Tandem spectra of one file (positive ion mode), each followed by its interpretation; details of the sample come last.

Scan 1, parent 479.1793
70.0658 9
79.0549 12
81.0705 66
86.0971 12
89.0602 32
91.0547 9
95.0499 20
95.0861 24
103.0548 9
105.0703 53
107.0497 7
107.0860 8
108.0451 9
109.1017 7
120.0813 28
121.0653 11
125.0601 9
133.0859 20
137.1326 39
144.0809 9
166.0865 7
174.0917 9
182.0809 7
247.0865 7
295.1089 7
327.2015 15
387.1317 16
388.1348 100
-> Small ions: 144.0809 C10H10N+, 137.1326 C10H17+, 133.0859 C6H13O3+, 125.0601 C7H9O2+, 121.0653 C8H9O+, 120.0813 C8H10N+, 109.1017 C8H13+, 108.0451 C6H6NO+, 107.0860 C8H11+, 107.0497 C7H7O+, 105.0703 C8H9+, 103.0548 C8H7+, 95.0861 C7H11+, 95.0499 C6H7O+, 91.0547 C7H7+, 89.0602 C4H9O2+, 86.0971 C5H12N+, 81.0705 C6H9+, 79.0549 C6H7+, 70.0658 C4H8N+. Commonly read as 133.0859 (polyethylene glycol unit), 120.0813 (phenylalanine immonium), 89.0602 (polyethylene glycol unit), though other structures fit. tR 11.5 min.

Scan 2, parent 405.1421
79.0547 13 C6H7+
81.0341 23 C5H5O+
81.0705 24 C6H9+
91.0548 34 C7H7+
95.0496 17 C6H7O+
98.9849 14
105.0703 100 C8H9+
109.1017 15 C8H13+
120.0813 15 C8H10N+
121.0654 14 C8H9O+
130.0651 20 C9H8N+
137.0234 15 C7H5O3+
144.0811 16 C10H10N+
155.0103 22
175.0752 14 C11H11O2+
177.0547 40 C10H9O3+
179.0343 17 C9H7O4+
203.1067 28 C13H15O2+
205.0483 16 C9H10NaO4+
207.0645 17
215.1059 13
219.0647 15
231.1013 33 C14H15O3+
233.0809 26 C13H13O4+
235.0601 27 C12H11O5+
259.0964 55 C15H15O4+
266.0804 16 C14H13NNaO3+
277.1061 25 C13H18NaO5+
-> Tentative composition C21H22N2NaO5+. This scan alone may not settle the call. Confidence 0.79. tR 11.3 min.

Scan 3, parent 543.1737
70.0657 11 C4H8N+
81.0706 13 C6H9+
86.0970 14 C5H12N+
91.0547 9 C7H7+
93.0706 8 C7H9+
95.0496 11 C6H7O+
97.0653 7 C6H9O+
105.0703 34 C8H9+
109.1016 27 C8H13+
110.1050 8
120.0812 11 C8H10N+
121.0652 13 C8H9O+
123.1171 6 C9H15+
125.0599 7 C7H9O2+
127.1120 11 C8H15O+
133.1012 14 C10H13+
134.1048 7
137.0597 6 C8H9O2+
142.0864 9 C7H12NO2+
144.0810 8 C10H10N+
151.1120 10 C10H15O+
182.0816 7 C9H12NO3+
190.0476 19 C8H9NNaO3+
191.0501 6
204.0636 23 C9H11NNaO3+
205.0681 11
388.1388 44 C18H23NNaO7+
389.1427 100 C27H19NO2+•
-> Tentative composition C28H28N2NaO8+. Another ion of the same compound would help confirm this. Confidence 0.66. tR 11.4 min.

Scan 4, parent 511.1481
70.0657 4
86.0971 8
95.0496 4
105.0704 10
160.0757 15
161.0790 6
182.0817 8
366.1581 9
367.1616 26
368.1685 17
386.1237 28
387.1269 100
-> Small ions: 160.0757 C10H10NO+, 105.0704 C8H9+, 86.0971 C5H12N+. tR 11.3 min.

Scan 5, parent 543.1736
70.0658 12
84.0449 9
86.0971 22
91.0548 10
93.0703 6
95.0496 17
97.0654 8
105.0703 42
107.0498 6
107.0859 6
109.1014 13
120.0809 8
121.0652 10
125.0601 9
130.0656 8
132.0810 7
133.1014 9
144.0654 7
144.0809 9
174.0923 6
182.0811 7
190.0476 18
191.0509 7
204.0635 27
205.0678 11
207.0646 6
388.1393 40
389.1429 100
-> Formula candidates: C28H28N2NaO8+, score 0.24. Small ions: 144.0809 C10H10N+, 133.1014 C10H13+, 132.0810 C9H10N+, 130.0656 C9H8N+, 125.0601 C7H9O2+, 121.0652 C8H9O+, 120.0809 C8H10N+, 109.1014 C8H13+, 107.0859 C8H11+, 107.0498 C7H7O+, 105.0703 C8H9+, 97.0654 C6H9O+, 95.0496 C6H7O+, 93.0703 C7H9+, 91.0548 C7H7+, 86.0971 C5H12N+, 84.0449 C4H6NO+. Commonly read as 86.0971 (leucine or isoleucine immonium), though other structures fit. tR 11.3 min.

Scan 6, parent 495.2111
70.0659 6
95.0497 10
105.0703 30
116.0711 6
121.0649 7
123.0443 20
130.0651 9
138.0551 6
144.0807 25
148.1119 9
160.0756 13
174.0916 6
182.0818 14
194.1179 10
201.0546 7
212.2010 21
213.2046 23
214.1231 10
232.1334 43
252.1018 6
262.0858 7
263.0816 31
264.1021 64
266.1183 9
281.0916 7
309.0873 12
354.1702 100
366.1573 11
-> Small ions: 144.0807 C10H10N+, 138.0551 C7H8NO2+, 130.0651 C9H8N+, 123.0443 C7H7O2+, 121.0649 C8H9O+, 116.0711 C5H10NO2+, 105.0703 C8H9+, 95.0497 C6H7O+. tR 11.4 min.

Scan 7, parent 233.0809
79.0549 4 C6H7+
91.0547 21 C7H7+
99.0081 21 C4H3O3+
104.0710 5
105.0703 100 C8H9+
119.0493 15 C8H7O+
136.0757 83
178.0952 5
192.9946 9
206.0888 5
-> The ion is C13H13O4+. This scan alone may not settle the call. Confidence 0.97. tR 11.2 min.
Possible structures for C13H14O5 [M+H-H2O]+ (probability): Citrinin, CC1=C2C(=COC(C)C2C)C(=O)C(C(=O)O)=C1O (26%) | none of these (74%)

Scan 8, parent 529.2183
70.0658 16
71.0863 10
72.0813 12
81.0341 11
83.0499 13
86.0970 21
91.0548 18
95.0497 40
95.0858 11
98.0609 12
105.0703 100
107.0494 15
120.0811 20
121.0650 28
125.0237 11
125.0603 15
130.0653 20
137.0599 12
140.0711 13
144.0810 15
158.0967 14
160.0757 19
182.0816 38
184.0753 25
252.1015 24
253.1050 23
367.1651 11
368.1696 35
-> Small ions: 160.0757 C10H10NO+, 158.0967 C11H12N+, 144.0810 C10H10N+, 140.0711 C7H10NO2+, 130.0653 C9H8N+, 125.0603 C7H9O2+, 125.0237 C6H5O3+, 121.0650 C8H9O+, 120.0811 C8H10N+, 107.0494 C7H7O+, 105.0703 C8H9+, 95.0858 C7H11+, 95.0497 C6H7O+, 91.0548 C7H7+, 86.0970 C5H12N+, 81.0341 C5H5O+, 72.0813 C4H10N+, 70.0658 C4H8N+. Commonly read as 130.0653 (indole methylene), 120.0811 (phenylalanine immonium), 91.0548 (benzyl or tropylium), though other structures fit. tR 11.1 min.

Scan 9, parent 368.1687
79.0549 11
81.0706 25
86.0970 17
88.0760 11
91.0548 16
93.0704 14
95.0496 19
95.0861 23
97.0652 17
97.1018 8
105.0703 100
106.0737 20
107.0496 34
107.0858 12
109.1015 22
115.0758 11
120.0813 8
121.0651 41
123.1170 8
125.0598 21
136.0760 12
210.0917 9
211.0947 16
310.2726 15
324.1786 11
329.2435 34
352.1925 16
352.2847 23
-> Precursor loses CO2 to 324.1786. Small ions: 136.0760 C8H10NO+, 125.0598 C7H9O2+, 123.1170 C9H15+, 121.0651 C8H9O+, 120.0813 C8H10N+, 115.0758 C6H11O2+, 109.1015 C8H13+, 107.0858 C8H11+, 107.0496 C7H7O+, 105.0703 C8H9+, 97.1018 C7H13+, 97.0652 C6H9O+, 95.0861 C7H11+, 95.0496 C6H7O+, 93.0704 C7H9+, 91.0548 C7H7+, 88.0760 C4H10NO+, 86.0970 C5H12N+, 81.0706 C6H9+, 79.0549 C6H7+. Commonly read as 91.0548 (benzyl or tropylium), 86.0970 (leucine or isoleucine immonium), though other structures fit. tR 11.7 min.

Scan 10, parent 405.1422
71.0498 8 C4H7O+
81.0341 62 C5H5O+
89.0601 6
99.0445 12 C5H7O2+
105.0703 28 C8H9+
121.0650 6 C8H9O+
149.0597 8 C9H9O2+
155.0104 6
174.0676 7
175.0753 13 C11H11O2+
177.0546 67 C10H9O3+
179.0339 21 C9H7O4+
189.0548 6 C11H9O3+
189.0909 12 C12H13O2+
191.0339 15 C10H7O4+
193.0491 6 C10H9O4+
203.1066 47 C13H15O2+
205.0494 33 C11H9O4+
207.0651 22 C11H11O4+
213.0909 18 C14H13O2+
215.1067 28 C14H15O2+
219.0650 8 C12H11O4+
231.1015 54 C14H15O3+
233.0807 23 C13H13O4+
235.0601 46 C12H11O5+
241.0857 10 C15H13O3+
259.0964 100 C15H15O4+
277.1069 48 C15H17O5+
-> Tentative composition C21H22N2NaO5+. This scan alone may not settle the call. Confidence 0.79. tR 11.2 min.

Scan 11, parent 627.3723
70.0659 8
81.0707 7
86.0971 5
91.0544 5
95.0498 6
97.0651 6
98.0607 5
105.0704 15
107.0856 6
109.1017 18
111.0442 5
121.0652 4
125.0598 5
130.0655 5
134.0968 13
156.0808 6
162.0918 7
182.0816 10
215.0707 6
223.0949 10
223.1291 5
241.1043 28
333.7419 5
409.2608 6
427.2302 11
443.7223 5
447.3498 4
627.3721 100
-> Small ions: 156.0808 C11H10N+, 134.0968 C9H12N+, 130.0655 C9H8N+, 125.0598 C7H9O2+, 121.0652 C8H9O+, 111.0442 C6H7O2+, 109.1017 C8H13+, 107.0856 C8H11+, 105.0704 C8H9+, 98.0607 C5H8NO+, 97.0651 C6H9O+, 95.0498 C6H7O+, 91.0544 C7H7+, 86.0971 C5H12N+. Commonly read as 130.0655 (indole methylene), 91.0544 (benzyl or tropylium), 86.0971 (leucine or isoleucine immonium), though other structures fit. tR 11.5 min.

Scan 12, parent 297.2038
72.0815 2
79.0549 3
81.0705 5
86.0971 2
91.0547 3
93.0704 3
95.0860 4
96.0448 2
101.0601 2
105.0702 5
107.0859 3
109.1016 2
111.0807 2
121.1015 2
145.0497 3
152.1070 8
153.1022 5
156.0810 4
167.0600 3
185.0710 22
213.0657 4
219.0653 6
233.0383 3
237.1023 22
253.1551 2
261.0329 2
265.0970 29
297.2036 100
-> Small ions: 101.0601 C5H9O2+, 96.0448 C5H6NO+, 95.0860 C7H11+, 93.0704 C7H9+, 91.0547 C7H7+, 86.0971 C5H12N+, 81.0705 C6H9+, 79.0549 C6H7+. tR 11.6 min.

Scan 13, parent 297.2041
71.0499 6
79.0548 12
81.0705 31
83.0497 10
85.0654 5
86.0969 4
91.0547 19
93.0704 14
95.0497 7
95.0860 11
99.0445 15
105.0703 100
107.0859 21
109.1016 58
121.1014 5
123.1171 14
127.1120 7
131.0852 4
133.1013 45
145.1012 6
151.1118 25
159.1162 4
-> Small ions: 127.1120 C8H15O+, 95.0860 C7H11+, 95.0497 C6H7O+, 93.0704 C7H9+, 91.0547 C7H7+, 85.0654 C5H9O+, 83.0497 C5H7O+, 81.0705 C6H9+, 79.0548 C6H7+. Commonly read as 91.0547 (benzyl or tropylium), though other structures fit. tR 11.6 min.

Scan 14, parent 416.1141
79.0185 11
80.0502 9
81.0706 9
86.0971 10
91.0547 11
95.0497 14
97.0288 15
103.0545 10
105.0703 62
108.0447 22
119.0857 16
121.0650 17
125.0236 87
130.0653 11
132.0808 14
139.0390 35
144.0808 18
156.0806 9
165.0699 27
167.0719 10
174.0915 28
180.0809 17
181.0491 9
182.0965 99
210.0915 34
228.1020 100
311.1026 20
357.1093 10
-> Formula candidates: C24H18NO6+, score 0.18. Small ions: 174.0915 C11H12NO+, 144.0808 C10H10N+, 139.0390 C7H7O3+, 132.0808 C9H10N+, 130.0653 C9H8N+, 125.0236 C6H5O3+, 121.0650 C8H9O+, 119.0857 C9H11+, 108.0447 C6H6NO+, 105.0703 C8H9+, 103.0545 C8H7+, 97.0288 C5H5O2+, 95.0497 C6H7O+, 91.0547 C7H7+, 86.0971 C5H12N+, 80.0502 C5H6N+, 79.0185 C5H3O+. tR 11.3 min.

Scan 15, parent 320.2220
79.0548 26 C6H7+
81.0705 33 C6H9+
91.0547 27 C7H7+
93.0703 28 C7H9+
95.0497 19 C6H7O+
95.0860 31 C7H11+
105.0703 100 C8H9+
106.0735 29
107.0860 26 C8H11+
109.1016 32 C8H13+
119.0857 29 C9H11+
121.0650 22 C8H9O+
121.1015 21 C9H13+
123.0807 20 C8H11O+
133.1013 24 C10H13+
136.1121 33 C9H14N+
137.1155 30
177.0548 55 C10H9O3+
205.0491 27
207.0658 23
231.1012 22
231.1241 19
233.0807 30
235.0601 33
259.0964 34
271.1691 18 C18H23O2+
277.1547 36
289.2045 37 C18H27NO2+•
-> Ion C19H30NO3+, likely [M+H]+ of C19H29NO3; structure open. Confidence 0.73. tR 11.5 min.

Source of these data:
Species named by the depositors: Streptomyces
MS platform: Q Exactive
This injection: extract: methanol; genotype: wild type
Dataset: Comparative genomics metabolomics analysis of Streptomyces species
